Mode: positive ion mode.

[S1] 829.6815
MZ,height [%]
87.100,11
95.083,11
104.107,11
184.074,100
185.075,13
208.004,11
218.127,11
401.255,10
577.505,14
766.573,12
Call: Tentative composition C47H94N2O7P+. RT 8.7 min.
Peak assignments: 104.107: C5H14NO+

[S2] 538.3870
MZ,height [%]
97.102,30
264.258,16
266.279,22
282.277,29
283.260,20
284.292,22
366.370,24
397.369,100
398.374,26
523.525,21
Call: Tentative composition C27H57NO7P+. RT 8.8 min.

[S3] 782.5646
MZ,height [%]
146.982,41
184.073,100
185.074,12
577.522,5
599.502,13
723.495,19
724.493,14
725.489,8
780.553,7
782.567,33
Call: Tentative composition C42H82NNaO8P+. Likely class: Glycerophospholipids. RT 8.9 min.
Peak assignments: 146.982: C2H5NaO4P+; 723.495: C39H73NaO8P+; 782.567: precursor

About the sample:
Source given for the study: Homo sapiens
Acquired on: maXis
Preparation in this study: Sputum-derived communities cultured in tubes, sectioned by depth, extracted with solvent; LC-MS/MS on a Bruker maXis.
Material: sputum culture section
Treatment: untreated
Title: 3D WinCF Tubes
